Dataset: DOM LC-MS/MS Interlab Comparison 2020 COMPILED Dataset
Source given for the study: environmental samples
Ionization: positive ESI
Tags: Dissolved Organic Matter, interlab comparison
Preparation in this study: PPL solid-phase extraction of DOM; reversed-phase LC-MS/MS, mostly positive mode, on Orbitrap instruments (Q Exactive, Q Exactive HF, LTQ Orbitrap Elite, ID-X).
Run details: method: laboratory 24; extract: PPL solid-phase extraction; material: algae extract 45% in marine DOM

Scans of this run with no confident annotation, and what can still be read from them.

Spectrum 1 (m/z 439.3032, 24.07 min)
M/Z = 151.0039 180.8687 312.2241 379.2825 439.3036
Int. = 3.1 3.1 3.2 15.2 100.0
assignment = - - - [C21H40NaO4+ loss of C2H4O2] [C23H44NaO6+ precursor]
ID: Best ion formula, uncertain: C23H44NaO6+.

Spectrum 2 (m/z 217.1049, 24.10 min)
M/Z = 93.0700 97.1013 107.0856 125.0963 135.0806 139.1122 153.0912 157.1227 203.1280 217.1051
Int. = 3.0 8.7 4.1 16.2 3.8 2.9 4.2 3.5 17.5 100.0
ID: Fragments with one fitting formula: 107.0856 C8H11+, 93.0700 C7H9+. Formula: undetermined. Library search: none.

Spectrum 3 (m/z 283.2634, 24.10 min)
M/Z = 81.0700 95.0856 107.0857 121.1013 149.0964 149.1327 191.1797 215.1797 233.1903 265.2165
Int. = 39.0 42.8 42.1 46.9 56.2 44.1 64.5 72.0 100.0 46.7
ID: C18H35O2+; most likely C18H34O2 as [M+H]+. No structure assigned.

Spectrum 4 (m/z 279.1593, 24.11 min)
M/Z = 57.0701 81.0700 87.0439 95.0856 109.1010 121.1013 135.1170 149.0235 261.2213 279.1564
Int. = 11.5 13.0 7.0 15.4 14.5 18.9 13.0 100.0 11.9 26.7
assignment = [C4H9+] [C6H9+] [C4H7O2+] [C7H11+] [C8H13+] [C9H13+] [C10H15+] [C8H5O3+] - [C16H23O4+ precursor]
ID: C16H23O4+; most likely C16H22O4 as [M+H]+. No structure assigned.
Chance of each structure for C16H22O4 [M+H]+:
- Dibutyl phthalate, CCCCOC(=O)c1ccccc1C(=O)OCCCC (0.30)
- Diisobutyl phthalate, CC(C)COC(=O)c1ccccc1C(=O)OCC(C)C (0.07)
- MEHP, CCCCC(CC)COC(=O)c1ccccc1C(=O)O (0.05)
- other (0.58)

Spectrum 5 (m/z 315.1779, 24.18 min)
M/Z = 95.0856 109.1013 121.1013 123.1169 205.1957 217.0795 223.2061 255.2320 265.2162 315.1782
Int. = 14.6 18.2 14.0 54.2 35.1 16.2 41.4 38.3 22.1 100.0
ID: Fragments with one fitting formula: 123.1169 C9H15+, 121.1013 C9H13+, 109.1013 C8H13+, 95.0856 C7H11+. Formula: undetermined. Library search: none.

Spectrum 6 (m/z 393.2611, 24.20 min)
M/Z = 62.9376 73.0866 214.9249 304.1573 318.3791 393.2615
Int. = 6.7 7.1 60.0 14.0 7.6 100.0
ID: Best ion formula, uncertain: C21H38NaO5+. Another ion of the same compound would help confirm this.

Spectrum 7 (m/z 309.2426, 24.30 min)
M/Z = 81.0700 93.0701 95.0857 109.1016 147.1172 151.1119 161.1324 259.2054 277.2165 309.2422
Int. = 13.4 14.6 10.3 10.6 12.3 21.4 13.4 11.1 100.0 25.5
assignment = [C6H9+] [C7H9+] [C7H11+] [C8H13+] [C11H15+] [C10H15O+] [C12H17+] [C18H27O+ loss of CH6O2] [C18H29O2+ loss of CH4O] [C19H33O3+ precursor]
ID: Likely the lipid FA 18:3;O methyl ester (C19H32O3, [M+H]+).

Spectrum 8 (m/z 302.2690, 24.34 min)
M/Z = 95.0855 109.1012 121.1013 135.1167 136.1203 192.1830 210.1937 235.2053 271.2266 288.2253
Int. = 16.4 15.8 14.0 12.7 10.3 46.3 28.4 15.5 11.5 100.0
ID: Best ion formula, uncertain: C17H36NO3+. Another ion of the same compound would help confirm this. Some main peaks are unassigned, so the spectrum may be mixed.

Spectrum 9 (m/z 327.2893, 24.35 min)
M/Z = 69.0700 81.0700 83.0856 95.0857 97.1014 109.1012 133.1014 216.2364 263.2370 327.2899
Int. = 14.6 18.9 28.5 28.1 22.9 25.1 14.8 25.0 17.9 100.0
assignment = [C5H9+] [C6H9+] [C6H11+] [C7H11+] [C7H13+] [C8H13+] [C10H13+] - [C18H31O+ loss of C2H8O2] [C20H39O3+ precursor]
ID: C20H39O3+; most likely C20H38O3 as [M+H]+. No structure assigned.

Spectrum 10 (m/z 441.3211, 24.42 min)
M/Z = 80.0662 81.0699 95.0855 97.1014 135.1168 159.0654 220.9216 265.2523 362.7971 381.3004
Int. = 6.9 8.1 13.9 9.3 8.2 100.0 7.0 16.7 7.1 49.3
assignment = - [C6H9+] [C7H11+] [C7H13+] [C10H15+] [C7H11O4+] - [C18H33O+] - [C23H41O4+ loss of C2H4O2]
ID: Best ion formula, uncertain: C25H45O6+.

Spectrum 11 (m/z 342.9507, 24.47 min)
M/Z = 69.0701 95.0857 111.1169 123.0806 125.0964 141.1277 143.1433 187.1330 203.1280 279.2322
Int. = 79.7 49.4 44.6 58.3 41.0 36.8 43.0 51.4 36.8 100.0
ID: Fragments with one fitting formula: 141.1277 C9H17O+, 125.0964 C8H13O+, 123.0806 C8H11O+, 111.1169 C8H15+, 95.0857 C7H11+, 69.0701 C5H9+. Formula: undetermined. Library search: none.

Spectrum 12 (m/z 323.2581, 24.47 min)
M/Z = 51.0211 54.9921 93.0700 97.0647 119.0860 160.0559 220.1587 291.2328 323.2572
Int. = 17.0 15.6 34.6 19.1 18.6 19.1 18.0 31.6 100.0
assignment = - - [C7H9+] [C6H9O+] [C9H11+] - - [C19H31O2+ loss of CH4O] [C20H35O3+ precursor]
ID: Best ion formula, uncertain: C20H35O3+.

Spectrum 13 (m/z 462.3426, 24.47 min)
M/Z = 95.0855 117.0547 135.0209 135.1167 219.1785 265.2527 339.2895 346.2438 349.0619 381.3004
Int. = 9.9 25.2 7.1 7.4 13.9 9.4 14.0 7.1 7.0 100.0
assignment = [C7H11+] [C5H9O3+] - [C10H15+] - [C18H33O+] [C21H39O3+] - - [C23H41O4+ loss of CH7NO3]
ID: C24H48NO7+; most likely C24H44O7 as [M+NH4]+. No structure assigned.

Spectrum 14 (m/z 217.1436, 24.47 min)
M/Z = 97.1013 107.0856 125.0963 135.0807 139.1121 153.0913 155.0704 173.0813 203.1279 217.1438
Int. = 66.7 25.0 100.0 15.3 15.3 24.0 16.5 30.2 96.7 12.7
assignment = [C7H13+] [C8H11+] [C8H13O+ loss of C3H8O3] [C9H11O+ loss of C2H10O3] [C9H15O+ loss of C2H6O3] [C9H13O2+ loss of C2H8O2] [C8H11O3+ loss of C3H10O] [C8H13O4+ loss of C3H8] [C10H19O4+ loss of CH2] [C11H21O4+ precursor]
ID: Tentatively Dimethyl azelate, COC(=O)CCCCCCCC(=O)OC or a related isomer (C11H20O4, [M+H]+).
Chance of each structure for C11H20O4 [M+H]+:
- Dimethyl azelate, COC(=O)CCCCCCCC(=O)OC (0.39)
- 10-Methoxy-10-oxodecanoic acid, COC(=O)CCCCCCCCC(=O)O (0.04)
- other (0.57)

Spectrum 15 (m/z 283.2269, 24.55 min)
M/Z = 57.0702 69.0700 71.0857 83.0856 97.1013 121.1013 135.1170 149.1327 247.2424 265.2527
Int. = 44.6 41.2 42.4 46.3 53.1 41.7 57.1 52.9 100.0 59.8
assignment = [C4H9+] [C5H9+] [C5H11+] [C6H11+] [C7H13+] [C9H13+] [C10H15+] [C11H17+] - -
ID: Best ion formula, uncertain: C17H31O3+.

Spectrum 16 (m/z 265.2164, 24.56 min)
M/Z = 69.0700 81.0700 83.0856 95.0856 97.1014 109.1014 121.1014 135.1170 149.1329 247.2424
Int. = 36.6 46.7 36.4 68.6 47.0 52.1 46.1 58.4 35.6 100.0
assignment = [C5H9+] [C6H9+] [C6H11+] [C7H11+] [C7H13+] [C8H13+] [C9H13+] [C10H15+] [C11H17+] -
ID: The ion is C17H29O2+.

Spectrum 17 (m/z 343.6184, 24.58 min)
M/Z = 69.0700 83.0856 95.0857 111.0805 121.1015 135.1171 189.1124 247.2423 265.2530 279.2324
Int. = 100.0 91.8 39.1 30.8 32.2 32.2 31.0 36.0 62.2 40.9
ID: Fragments with one fitting formula: 135.1171 C10H15+, 121.1015 C9H13+, 111.0805 C7H11O+, 95.0857 C7H11+, 83.0856 C6H11+, 69.0700 C5H9+. Formula: undetermined. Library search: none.

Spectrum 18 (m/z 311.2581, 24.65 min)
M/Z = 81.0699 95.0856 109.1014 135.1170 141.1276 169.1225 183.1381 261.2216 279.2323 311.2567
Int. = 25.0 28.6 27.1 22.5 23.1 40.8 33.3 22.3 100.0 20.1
assignment = [C6H9+] [C7H11+] [C8H13+] [C10H15+] [C9H17O+] [C10H17O2+] [C11H19O2+] [C18H29O+ loss of CH6O2] [C18H31O2+ loss of CH4O] [C19H35O3+ precursor]
ID: Likely the lipid FA 18:2;O methyl ester (C19H34O3, [M+H]+).

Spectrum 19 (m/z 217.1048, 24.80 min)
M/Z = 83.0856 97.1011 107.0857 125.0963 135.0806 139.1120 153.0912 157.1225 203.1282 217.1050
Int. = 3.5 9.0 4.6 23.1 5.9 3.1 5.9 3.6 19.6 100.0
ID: Fragments with one fitting formula: 107.0857 C8H11+. Formula: undetermined. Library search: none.

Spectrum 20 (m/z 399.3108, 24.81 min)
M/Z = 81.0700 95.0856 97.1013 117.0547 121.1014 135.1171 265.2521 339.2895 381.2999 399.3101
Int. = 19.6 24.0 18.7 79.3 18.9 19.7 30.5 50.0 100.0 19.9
assignment = [C6H9+] [C7H11+] [C7H13+] [C5H9O3+] [C9H13+] [C10H15+] [C18H33O+] [C21H39O3+ loss of C2H4O2] [C23H41O4+ loss of H2O] [C23H43O5+ precursor]
ID: Best ion formula, uncertain: C23H43O5+.

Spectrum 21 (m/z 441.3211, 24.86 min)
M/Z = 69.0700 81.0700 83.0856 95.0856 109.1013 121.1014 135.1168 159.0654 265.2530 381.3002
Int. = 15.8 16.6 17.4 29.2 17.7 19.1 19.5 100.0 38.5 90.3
assignment = [C5H9+] [C6H9+] [C6H11+] [C7H11+] [C8H13+] [C9H13+] [C10H15+] [C7H11O4+] [C18H33O+] [C23H41O4+ loss of C2H4O2]
ID: C25H45O6+; most likely C25H44O6 as [M+H]+. No structure assigned.

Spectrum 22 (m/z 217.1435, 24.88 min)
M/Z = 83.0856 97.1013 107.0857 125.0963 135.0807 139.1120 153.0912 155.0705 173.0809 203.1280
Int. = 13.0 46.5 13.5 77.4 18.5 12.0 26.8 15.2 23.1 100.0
assignment = [C6H11+] [C7H13+] [C8H11+] [C8H13O+ loss of C3H8O3] [C9H11O+ loss of C2H10O3] [C9H15O+ loss of C2H6O3] [C9H13O2+ loss of C2H8O2] [C8H11O3+ loss of C3H10O] [C8H13O4+ loss of C3H8] [C10H19O4+ loss of CH2]
ID: Tentatively Dimethyl azelate, COC(=O)CCCCCCCC(=O)OC or a related isomer (C11H20O4, [M+H]+).
Chance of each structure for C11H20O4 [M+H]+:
- Dimethyl azelate, COC(=O)CCCCCCCC(=O)OC (0.40)
- 10-Methoxy-10-oxodecanoic acid, COC(=O)CCCCCCCCC(=O)O (0.04)
- other (0.56)

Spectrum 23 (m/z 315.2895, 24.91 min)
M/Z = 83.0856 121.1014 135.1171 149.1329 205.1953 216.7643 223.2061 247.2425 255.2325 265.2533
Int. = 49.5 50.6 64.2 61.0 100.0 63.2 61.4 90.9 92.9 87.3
assignment = [C6H11+] [C9H13+] [C10H15+] [C11H17+] - - - [C18H31+ loss of CH8O3] [C16H31O2+ loss of C3H8O] [C18H33O+ loss of CH6O2]
ID: C19H39O3+; most likely C19H38O3 as [M+H]+. No structure assigned.

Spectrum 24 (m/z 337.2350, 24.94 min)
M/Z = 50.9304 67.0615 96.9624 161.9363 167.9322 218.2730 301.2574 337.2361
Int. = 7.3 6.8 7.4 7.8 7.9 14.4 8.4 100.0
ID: The ion is C18H34NaO4+. Another ion of the same compound would help confirm this.

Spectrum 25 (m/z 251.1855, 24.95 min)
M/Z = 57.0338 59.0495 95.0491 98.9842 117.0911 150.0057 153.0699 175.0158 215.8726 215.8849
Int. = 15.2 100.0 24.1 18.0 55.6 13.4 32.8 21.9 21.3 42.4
assignment = [C3H5O+] [C3H7O+] [C6H7O+] - [C6H13O2+] - - - - -
ID: Likely Tetrapropylene glycol, CC(O)COC(C)COC(C)COC(C)CO (C12H26O5, [M+H]+). Likely class: Organooxygen compounds.
Chance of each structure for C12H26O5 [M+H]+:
- Tetrapropylene glycol, CC(O)COC(C)COC(C)COC(C)CO (0.72)
- other (0.28)

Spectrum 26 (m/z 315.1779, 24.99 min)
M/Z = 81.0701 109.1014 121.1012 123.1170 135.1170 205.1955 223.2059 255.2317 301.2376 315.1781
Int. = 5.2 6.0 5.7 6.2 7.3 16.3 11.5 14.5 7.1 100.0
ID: Fragments with one fitting formula: 135.1170 C10H15+, 123.1170 C9H15+, 121.1012 C9H13+, 109.1014 C8H13+, 81.0701 C6H9+. Formula: undetermined. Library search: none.

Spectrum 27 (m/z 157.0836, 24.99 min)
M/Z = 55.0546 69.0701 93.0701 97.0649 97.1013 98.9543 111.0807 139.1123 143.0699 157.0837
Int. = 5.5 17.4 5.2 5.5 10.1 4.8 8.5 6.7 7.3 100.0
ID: Best ion formula, uncertain: C6H14NaO3+. This scan alone may not settle the call.

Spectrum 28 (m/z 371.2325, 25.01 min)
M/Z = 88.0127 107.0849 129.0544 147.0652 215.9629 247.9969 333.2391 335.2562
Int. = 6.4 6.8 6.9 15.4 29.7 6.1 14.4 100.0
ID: Mass differences fit HCl to 335.2562. Fragments with one fitting formula: 147.0652 C6H11O4+, 129.0544 C6H9O3+. Formula: undetermined. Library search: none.

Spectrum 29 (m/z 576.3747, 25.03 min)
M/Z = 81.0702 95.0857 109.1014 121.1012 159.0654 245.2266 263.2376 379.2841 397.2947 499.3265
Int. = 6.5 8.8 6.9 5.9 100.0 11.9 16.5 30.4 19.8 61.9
assignment = [C6H9+] [C7H11+] [C8H13+] [C9H13+] [C7H11O4+] [C18H29+] [C18H31O+] [C23H39O4+] [C23H41O5+] [C27H47O8+ loss of C2H7NO2]
ID: Tentatively 2,3-diacetyloxypropyl 9,10-diacetyloxyoctadecanoate, CCCCCCCCC(OC(C)=O)C(CCCCCCCC(=O)OCC(COC(C)=O)OC(C)=O)OC(C)=O or a related isomer (C29H50O10, [M+NH4]+).
Chance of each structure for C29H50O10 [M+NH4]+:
- 2,3-diacetyloxypropyl 9,10-diacetyloxyoctadecanoate, CCCCCCCCC(OC(C)=O)C(CCCCCCCC(=O)OCC(COC(C)=O)OC(C)=O)OC(C)=O (0.30)
- 1,3-diacetyloxypropan-2-yl 9,10-diacetyloxyoctadecanoate, CCCCCCCCC(OC(C)=O)C(CCCCCCCC(=O)OC(COC(C)=O)COC(C)=O)OC(C)=O (0.06)
- other (0.64)

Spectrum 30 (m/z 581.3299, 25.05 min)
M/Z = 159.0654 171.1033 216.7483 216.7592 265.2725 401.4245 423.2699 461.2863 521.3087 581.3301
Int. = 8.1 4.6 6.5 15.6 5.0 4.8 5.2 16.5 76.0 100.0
assignment = [C7H11O4+] - - - - - - - [C27H46NaO8+ loss of C2H4O2] [C29H50NaO10+ precursor]
ID: Tentatively 2,3-diacetyloxypropyl 9,10-diacetyloxyoctadecanoate, CCCCCCCCC(OC(C)=O)C(CCCCCCCC(=O)OCC(COC(C)=O)OC(C)=O)OC(C)=O or a related isomer (C29H50O10, [M+Na]+). Another ion of the same compound would help confirm this.

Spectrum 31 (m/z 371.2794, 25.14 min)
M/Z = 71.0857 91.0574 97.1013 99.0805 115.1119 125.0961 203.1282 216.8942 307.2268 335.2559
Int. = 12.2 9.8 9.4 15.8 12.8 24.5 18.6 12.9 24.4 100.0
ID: Fragments with one fitting formula: 125.0961 C8H13O+, 115.1119 C7H15O+, 99.0805 C6H11O+, 97.1013 C7H13+, 71.0857 C5H11+. Formula: undetermined. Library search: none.

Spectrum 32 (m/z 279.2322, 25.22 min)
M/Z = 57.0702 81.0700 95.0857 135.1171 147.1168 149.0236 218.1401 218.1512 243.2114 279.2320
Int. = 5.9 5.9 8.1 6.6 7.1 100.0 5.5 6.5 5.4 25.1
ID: The ion is C18H31O2+. Some main peaks are unassigned, so the spectrum may be mixed.

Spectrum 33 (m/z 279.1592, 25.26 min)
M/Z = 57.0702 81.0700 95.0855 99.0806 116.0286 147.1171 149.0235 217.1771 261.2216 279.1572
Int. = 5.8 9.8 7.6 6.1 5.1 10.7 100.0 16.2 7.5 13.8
assignment = [C4H9+] [C6H9+] [C7H11+] [C6H11O+] - [C11H15+] [C8H5O3+] - - [C16H23O4+ precursor]
ID: C16H23O4+; most likely C16H22O4 as [M+H]+. No structure assigned.
Chance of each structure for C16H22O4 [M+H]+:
- Dibutyl phthalate, CCCCOC(=O)c1ccccc1C(=O)OCCCC (0.16)
- Octyl hydrogen phthalate, CCCCCCCCOC(=O)c1ccccc1C(=O)O (0.09)
- Diisobutyl phthalate, CC(C)COC(=O)c1ccccc1C(=O)OCC(C)C (0.06)
- other (0.69)

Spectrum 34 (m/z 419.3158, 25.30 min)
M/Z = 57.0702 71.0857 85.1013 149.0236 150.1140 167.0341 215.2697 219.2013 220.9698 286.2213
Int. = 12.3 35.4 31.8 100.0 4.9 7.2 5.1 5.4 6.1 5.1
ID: Candidate ion formulas, none certain: C26H43O4+ (score 0.79, explains 58%). The first would be C26H42O4 as [M+H]+. Under C26H43O4+: fragment formulas: 167.0341 C8H7O4+, 149.0236 C8H5O3+, 85.1013 C6H13+, 71.0857 C5H11+, 57.0702 C4H9+. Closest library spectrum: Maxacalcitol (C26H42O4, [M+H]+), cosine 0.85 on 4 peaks; too weak to name it.
